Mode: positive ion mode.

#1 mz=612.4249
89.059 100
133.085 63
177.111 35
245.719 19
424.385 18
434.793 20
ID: No annotation. The spectrum may be mixed. RT 0.1 min. CE 35.

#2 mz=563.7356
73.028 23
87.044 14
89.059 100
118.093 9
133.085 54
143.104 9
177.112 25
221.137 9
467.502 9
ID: Not annotated. The spectrum may be mixed. RT 0.2 min. CE 35.

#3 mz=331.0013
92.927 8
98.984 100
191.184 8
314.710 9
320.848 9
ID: Reads as inorganic or metal-containing ion. RT 0.2 min. CE 35.

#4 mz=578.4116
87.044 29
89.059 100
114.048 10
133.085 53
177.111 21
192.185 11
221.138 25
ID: No annotation. The spectrum may be mixed. RT 0.2 min. CE 35.

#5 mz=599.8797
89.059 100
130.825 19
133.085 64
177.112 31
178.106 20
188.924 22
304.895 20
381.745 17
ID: No annotation. The spectrum may be mixed. RT 0.4 min. CE 35.

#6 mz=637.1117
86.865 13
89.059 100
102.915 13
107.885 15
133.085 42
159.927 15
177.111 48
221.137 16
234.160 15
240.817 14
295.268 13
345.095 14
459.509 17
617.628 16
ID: Unknown. The spectrum may be mixed. RT 0.6 min. CE 35.

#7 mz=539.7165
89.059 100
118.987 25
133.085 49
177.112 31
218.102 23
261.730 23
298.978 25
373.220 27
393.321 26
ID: Not annotated. The spectrum may be mixed. RT 1.0 min. CE 35.

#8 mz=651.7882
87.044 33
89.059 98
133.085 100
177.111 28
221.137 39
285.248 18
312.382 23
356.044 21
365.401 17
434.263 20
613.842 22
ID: Unassigned. The spectrum may be mixed. RT 1.0 min. CE 35.

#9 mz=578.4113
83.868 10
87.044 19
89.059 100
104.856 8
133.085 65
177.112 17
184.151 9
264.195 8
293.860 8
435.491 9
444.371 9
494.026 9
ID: No confident match or formula. The spectrum may be mixed. RT 1.0 min. CE 35.

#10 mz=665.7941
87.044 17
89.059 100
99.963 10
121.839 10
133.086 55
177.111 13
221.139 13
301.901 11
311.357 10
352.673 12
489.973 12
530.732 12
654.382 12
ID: No confident match or formula. The spectrum may be mixed. RT 1.0 min. CE 35.

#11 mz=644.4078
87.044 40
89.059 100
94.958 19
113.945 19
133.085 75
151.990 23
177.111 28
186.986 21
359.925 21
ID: Unknown. The spectrum may be mixed. RT 1.2 min. CE 35.

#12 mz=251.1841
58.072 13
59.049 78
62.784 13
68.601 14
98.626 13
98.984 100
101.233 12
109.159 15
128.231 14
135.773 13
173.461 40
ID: Ion formula C12H27O5+; adduct and structure open. A better scan would help confirm this. Some main peaks are unassigned, so the spectrum may be mixed. The spectrum may be mixed. RT 1.3 min. CE 35.

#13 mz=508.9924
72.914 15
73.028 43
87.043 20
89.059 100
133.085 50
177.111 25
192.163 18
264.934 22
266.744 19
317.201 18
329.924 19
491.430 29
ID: Ranked ion formulas (unconfirmed): C11H19KO18P+ (66% of fragment height). The spectrum may be mixed. RT 1.3 min. CE 35.

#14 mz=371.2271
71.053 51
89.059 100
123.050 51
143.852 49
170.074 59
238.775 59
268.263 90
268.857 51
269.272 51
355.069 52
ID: Ion formula C16H35O9+; adduct and structure open. A better scan would help confirm this. Some main peaks are unassigned, so the spectrum may be mixed. The spectrum may be mixed. RT 1.4 min. CE 35.

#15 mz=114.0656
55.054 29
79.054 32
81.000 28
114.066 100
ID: Ion formula C4H8N3O+; adduct and structure open. A better scan would help confirm this. The spectrum may be mixed. RT 1.4 min. CE 35.

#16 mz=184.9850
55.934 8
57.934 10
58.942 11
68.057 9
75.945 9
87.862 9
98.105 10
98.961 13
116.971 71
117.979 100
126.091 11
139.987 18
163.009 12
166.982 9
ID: Reads as inorganic or metal-containing ion. RT 1.5 min. CE 35.

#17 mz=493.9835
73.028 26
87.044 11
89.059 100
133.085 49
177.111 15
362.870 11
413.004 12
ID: No annotation. The spectrum may be mixed. RT 1.6 min. CE 35.

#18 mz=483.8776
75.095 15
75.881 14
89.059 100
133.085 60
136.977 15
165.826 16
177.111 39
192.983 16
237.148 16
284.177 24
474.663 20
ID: Unassigned. The spectrum may be mixed. RT 1.6 min. CE 35.

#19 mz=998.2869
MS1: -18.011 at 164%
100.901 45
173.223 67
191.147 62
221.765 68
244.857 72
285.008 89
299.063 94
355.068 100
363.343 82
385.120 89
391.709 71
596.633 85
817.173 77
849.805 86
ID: Reads as siloxane background ion. A better scan would help confirm this. RT 1.6 min. CE 35.

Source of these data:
Organism: Homo sapiens
MS platform: Obitrap ID-X Tribrid
Decomposition stage: Skeletonised
Material: tibial bone
Clinical group: deceased body donor
Time: 834 days post-mortem
Method: HILIC, positive ESI, metabolomics
Title: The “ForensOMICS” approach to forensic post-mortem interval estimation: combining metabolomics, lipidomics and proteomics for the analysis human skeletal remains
